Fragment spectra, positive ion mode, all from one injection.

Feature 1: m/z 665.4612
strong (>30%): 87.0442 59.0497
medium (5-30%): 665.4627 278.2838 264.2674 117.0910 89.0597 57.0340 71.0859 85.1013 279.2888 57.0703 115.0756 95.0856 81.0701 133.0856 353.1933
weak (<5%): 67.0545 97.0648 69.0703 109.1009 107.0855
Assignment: Best ion formula, uncertain: C36H66NaO9+. Retention 5.6 min.
Annotated peaks: 665.4627 C36H66NaO9+ precursor; 353.1933 C17H30NaO6+; 117.0910 C6H13O2+; 115.0756 C6H11O2+; 109.1009 C8H13+; 107.0855 C8H11+; 97.0648 C6H9O+; 95.0856 C7H11+; 87.0442 C4H7O2+; 85.1013 C6H13+; 81.0701 C6H9+; 71.0859 C5H11+; 69.0703 C5H9+; 67.0545 C5H7+; 59.0497 C3H7O+; 57.0703 C4H9+; 57.0340 C3H5O+

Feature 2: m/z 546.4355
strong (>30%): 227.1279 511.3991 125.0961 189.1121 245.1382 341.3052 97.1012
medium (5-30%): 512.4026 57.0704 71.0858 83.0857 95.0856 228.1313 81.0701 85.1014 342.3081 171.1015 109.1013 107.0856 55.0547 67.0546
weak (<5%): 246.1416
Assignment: C30H60NO7+; most likely C30H56O7 as [M+NH4]+. No structure assigned. Class: Glycerolipids. Estimated probability 0.99. Retention 5.6 min.
Annotated peaks: 511.3991 C30H55O6+ (loss of H2O + NH3); 341.3052 C21H41O3+; 245.1382 C12H21O5+; 227.1279 C12H19O4+; 189.1121 C9H17O4+; 171.1015 C9H15O3+; 125.0961 C8H13O+; 109.1013 C8H13+; 107.0856 C8H11+; 97.1012 C7H13+; 95.0856 C7H11+; 85.1014 C6H13+; 83.0857 C6H11+; 81.0701 C6H9+; 71.0858 C5H11+; 67.0546 C5H7+; 57.0704 C4H9+; 55.0547 C4H7+

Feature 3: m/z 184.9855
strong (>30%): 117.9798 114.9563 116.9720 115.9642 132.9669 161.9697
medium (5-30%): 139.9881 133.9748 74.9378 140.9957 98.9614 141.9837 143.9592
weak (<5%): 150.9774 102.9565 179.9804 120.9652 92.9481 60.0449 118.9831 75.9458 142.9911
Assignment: Reads as inorganic or metal-containing ion. Estimated probability 0.80. Retention 5.7 min.

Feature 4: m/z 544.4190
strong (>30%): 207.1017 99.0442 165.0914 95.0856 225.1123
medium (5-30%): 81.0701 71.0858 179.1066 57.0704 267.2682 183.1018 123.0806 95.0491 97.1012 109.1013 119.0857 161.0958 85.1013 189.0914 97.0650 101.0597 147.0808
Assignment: C30H58NO7+; most likely C30H54O7 as [M+NH4]+. No structure assigned. Estimated probability 0.85. Retention 5.7 min.
Annotated peaks: 267.2682 C18H35O+; 225.1123 C12H17O4+; 207.1017 C12H15O3+; 189.0914 C12H13O2+; 183.1018 C10H15O3+; 179.1066 C11H15O2+; 165.0914 C10H13O2+; 161.0958 C11H13O+; 147.0808 C10H11O+; 123.0806 C8H11O+; 119.0857 C9H11+; 109.1013 C8H13+; 101.0597 C5H9O2+; 99.0442 C5H7O2+; 97.1012 C7H13+; 97.0650 C6H9O+; 95.0856 C7H11+; 95.0491 C6H7O+; 85.1013 C6H13+; 81.0701 C6H9+; 71.0858 C5H11+; 57.0704 C4H9+

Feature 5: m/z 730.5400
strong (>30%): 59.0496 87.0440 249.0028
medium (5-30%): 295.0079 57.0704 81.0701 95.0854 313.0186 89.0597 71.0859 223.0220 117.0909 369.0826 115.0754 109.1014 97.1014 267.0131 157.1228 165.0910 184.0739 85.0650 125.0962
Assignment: Low-mass fragments fit 157.1228 C9H17O2+, 109.1014 C8H13+, 97.1014 C7H13+, 95.0854 C7H11+, 89.0597 C4H9O2+, 87.0440 C4H7O2+, 81.0701 C6H9+, 71.0859 C5H11+, 59.0496 C3H7O+, 57.0704 C4H9+. Commonly read as 89.0597 (polyethylene glycol unit), though other structures fit. Formula: undetermined. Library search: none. Retention 5.6 min.

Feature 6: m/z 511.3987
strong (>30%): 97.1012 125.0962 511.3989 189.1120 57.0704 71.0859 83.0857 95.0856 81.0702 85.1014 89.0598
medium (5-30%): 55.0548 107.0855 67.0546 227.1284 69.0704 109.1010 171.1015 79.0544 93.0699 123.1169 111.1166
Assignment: Best ion formula, uncertain: C30H55O6+. Class: Glycerolipids. Estimated probability 0.81. Retention 5.6 min.
Annotated peaks: 511.3989 C30H55O6+ precursor; 227.1284 C12H19O4+; 189.1120 C9H17O4+; 171.1015 C9H15O3+; 125.0962 C8H13O+; 123.1169 C9H15+; 111.1166 C8H15+; 109.1010 C8H13+; 107.0855 C8H11+; 97.1012 C7H13+; 95.0856 C7H11+; 93.0699 C7H9+; 85.1014 C6H13+; 83.0857 C6H11+; 81.0702 C6H9+; 79.0544 C6H7+; 71.0859 C5H11+; 69.0704 C5H9+; 67.0546 C5H7+; 57.0704 C4H9+; 55.0548 C4H7+

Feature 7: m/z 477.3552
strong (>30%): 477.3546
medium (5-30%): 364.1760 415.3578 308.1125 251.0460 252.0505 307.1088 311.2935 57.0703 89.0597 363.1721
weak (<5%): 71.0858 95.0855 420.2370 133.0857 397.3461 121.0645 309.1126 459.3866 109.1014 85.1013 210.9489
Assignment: C27H50NaO5+; most likely C27H50O5 as [M+Na]+. No structure assigned. Retention 5.6 min.

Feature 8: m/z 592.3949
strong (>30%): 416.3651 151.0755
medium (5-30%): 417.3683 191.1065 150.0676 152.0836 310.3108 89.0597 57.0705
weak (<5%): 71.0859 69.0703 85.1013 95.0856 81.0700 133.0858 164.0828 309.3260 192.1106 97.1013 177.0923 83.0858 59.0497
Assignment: Losses from the precursor: C6H8O6 to 416.3651. Low-mass fragments fit 89.0597 C4H9O2+, 57.0705 C4H9+. Tentative formulas, best first: C32H54N3O7+, score 0.13. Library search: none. Retention 5.6 min.

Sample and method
Species: Homo sapiens
Acquired on: Q Exactive
Method: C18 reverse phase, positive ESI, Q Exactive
Extract: ethanol-water (9:1)
Material: feces
Time: day 1
Keywords: SEED, untargeted metabolomics, fecal
